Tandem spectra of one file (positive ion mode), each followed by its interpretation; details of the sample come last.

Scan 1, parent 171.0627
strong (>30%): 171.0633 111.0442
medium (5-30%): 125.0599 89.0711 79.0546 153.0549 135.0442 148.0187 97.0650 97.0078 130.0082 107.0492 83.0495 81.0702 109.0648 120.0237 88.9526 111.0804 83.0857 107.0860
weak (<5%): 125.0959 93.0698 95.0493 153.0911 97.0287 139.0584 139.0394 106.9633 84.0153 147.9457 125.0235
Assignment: Likely formula C6H12O4 ([M+Na]+, ion C6H12NaO4+). Retention time: 2.4 min.

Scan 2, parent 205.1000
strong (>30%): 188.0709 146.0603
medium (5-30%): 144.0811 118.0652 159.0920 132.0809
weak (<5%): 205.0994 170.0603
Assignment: No confident formula. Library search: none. Retention time: 2.4 min.

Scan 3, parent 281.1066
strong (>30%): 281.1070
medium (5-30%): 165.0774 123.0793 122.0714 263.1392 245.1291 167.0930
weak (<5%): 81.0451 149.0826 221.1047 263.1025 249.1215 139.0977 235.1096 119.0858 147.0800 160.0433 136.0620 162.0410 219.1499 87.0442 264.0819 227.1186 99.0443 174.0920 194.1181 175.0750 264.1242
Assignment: Low-mass fragments fit 167.0930 C7H11N4O+, 122.0714 C6H8N3+, 81.0451 C4H5N2+. Candidate ion formulas, none certain: C12H17N4O2S+ (67% of fragment height). If right, neutral C12H16N4O2S, [M+H]+. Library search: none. Retention time: 2.5 min.

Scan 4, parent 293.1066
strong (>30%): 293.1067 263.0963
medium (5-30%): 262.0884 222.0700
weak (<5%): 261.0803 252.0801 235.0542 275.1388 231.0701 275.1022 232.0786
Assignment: Mass differences fit CH2O to 263.0963. Candidate ion formulas, none certain: C13H17N4O2S+ (92% of fragment height). If right, neutral C13H16N4O2S, [M+H]+. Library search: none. Retention time: 2.5 min.

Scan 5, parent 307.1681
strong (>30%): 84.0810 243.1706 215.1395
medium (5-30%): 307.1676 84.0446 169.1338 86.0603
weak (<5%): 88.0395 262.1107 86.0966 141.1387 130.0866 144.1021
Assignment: Low-mass fragments fit 169.1338 C9H17N2O+, 86.0603 C4H8NO+, 84.0810 C5H10N+, 84.0446 C4H6NO+. Commonly read as 84.0810 (lysine or pipecolate immonium), 84.0446 (glutamate or glutamine fragment), though other structures fit. Candidate ion formulas, none certain: C13H27N2O4S+ (96% of fragment height). If right, neutral C13H26N2O4S, [M+H]+. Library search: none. Retention time: 2.5 min.

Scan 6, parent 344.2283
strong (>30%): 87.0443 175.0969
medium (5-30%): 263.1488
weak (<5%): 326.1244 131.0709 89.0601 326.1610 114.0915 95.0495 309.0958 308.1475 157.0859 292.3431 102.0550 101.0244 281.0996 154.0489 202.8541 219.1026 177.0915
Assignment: [M+NH4]+ of C14H30O8; best candidate, uncertain: heptaethylene glycol, OCCOCCOCCOCCOCCOCCOCCO. Estimated probability 0.66. Retention time: 2.6 min.
Possible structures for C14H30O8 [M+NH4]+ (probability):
  heptaethylene glycol, OCCOCCOCCOCCOCCOCCOCCO 66%
  something else 34%

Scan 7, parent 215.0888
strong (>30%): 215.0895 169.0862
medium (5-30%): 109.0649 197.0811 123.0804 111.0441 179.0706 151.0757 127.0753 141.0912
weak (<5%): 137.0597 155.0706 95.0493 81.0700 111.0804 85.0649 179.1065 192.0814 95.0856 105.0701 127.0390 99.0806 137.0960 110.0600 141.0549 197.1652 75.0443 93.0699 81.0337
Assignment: Ion formula probably C8H16NaO5+. This scan alone may not settle the call. Retention time: 2.6 min.

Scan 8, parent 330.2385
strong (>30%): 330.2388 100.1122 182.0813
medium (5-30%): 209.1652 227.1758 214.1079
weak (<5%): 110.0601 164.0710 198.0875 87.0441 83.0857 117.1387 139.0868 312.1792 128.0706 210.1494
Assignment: Likely formula C16H31N3O4 ([M+H]+, ion C16H32N3O4+). Estimated probability 0.77. Retention time: 2.7 min.

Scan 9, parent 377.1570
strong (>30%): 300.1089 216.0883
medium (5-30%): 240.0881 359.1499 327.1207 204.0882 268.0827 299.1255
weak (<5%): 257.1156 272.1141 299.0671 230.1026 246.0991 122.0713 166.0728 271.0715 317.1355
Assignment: Candidate ion formulas, none certain: C16H29N2O4S2+ (85% of fragment height). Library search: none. Retention time: 2.7 min.

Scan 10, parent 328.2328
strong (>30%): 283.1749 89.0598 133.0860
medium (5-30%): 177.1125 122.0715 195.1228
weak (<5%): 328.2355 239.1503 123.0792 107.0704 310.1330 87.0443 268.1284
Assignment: Mass differences fit C2H7N to 283.1749. [M+NH4]+ of C14H30O7; best candidate, uncertain: CCOCCOCCOCCOCCOCCOCCO. Estimated probability 0.63. Retention time: 2.8 min.
Possible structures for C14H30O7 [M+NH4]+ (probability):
  CCOCCOCCOCCOCCOCCOCCO 63%
  something else 37%

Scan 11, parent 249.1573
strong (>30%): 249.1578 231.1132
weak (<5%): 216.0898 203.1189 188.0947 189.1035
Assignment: Composition C12H22N2NaO2+; not identified further. Another ion of the same compound would help confirm this. Retention time: 2.8 min.

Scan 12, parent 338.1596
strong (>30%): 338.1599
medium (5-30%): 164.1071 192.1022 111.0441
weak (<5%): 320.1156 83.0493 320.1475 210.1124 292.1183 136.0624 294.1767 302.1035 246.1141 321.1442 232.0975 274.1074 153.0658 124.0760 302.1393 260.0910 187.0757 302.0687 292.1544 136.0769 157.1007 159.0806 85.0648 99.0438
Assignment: Mass differences fit C2H6O to 292.1183, C6H10O4 to 192.1022. Ion formula probably C17H24NO6+. Estimated probability 0.68. Retention time: 2.8 min.

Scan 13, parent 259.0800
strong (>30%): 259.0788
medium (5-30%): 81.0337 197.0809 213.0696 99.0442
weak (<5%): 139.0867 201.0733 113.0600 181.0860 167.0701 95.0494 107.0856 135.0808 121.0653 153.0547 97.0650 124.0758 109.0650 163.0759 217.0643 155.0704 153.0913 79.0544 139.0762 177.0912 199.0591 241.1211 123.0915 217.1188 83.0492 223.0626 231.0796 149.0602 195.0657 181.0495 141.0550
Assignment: Low-mass fragments fit 139.0867 C7H11N2O+, 113.0600 C6H9O2+, 99.0442 C5H7O2+, 95.0494 C6H7O+, 81.0337 C5H5O+. No confident formula. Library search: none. Retention time: 2.8 min.

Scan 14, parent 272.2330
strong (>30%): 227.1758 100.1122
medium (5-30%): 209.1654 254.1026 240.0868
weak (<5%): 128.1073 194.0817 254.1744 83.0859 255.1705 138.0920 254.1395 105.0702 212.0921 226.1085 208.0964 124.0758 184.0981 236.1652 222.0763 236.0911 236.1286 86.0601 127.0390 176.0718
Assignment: Mass differences fit C2H7N to 227.1758. Low-mass fragments fit 100.1122 C6H14N+. Candidate ion formulas, none certain: C14H30N3O2+ (58% of fragment height). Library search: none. Retention time: 2.9 min.

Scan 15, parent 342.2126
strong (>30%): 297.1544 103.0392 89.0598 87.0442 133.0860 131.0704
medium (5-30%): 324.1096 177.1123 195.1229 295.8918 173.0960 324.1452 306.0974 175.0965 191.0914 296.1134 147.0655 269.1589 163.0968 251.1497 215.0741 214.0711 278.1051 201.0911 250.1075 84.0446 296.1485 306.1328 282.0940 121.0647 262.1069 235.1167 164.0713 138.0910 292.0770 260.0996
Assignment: Mass differences fit C2H7N to 297.1544. Tentatively CCOC(=O)COCCOCCOCCOCCOCCO or a related isomer (C14H28O8, [M+NH4]+). Estimated probability 0.50. Retention time: 2.9 min.
Possible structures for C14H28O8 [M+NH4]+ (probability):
  CCOC(=O)COCCOCCOCCOCCOCCO 42%
  something else 58%

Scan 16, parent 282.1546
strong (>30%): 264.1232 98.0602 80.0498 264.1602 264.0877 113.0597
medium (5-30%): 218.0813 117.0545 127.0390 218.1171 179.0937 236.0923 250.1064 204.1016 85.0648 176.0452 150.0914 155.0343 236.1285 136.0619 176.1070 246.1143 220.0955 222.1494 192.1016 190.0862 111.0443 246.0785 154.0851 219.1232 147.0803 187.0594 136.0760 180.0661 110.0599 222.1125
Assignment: Low-mass fragments fit 136.0619 C5H6N5+, 117.0545 C5H9O3+, 85.0648 C5H9O+, 80.0498 C5H6N+. No confident formula. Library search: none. Retention time: 2.9 min.

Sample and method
Sample origin: Pseudo-nitzschia delicatissima
MS platform: Q-Exactive
Study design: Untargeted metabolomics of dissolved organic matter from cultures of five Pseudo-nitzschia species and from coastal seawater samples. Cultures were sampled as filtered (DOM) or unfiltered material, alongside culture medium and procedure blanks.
Extract: filtered (DOM)
Material: culture dissolved organic matter
Project: Pseudonitzschia Metabolomes
Keywords: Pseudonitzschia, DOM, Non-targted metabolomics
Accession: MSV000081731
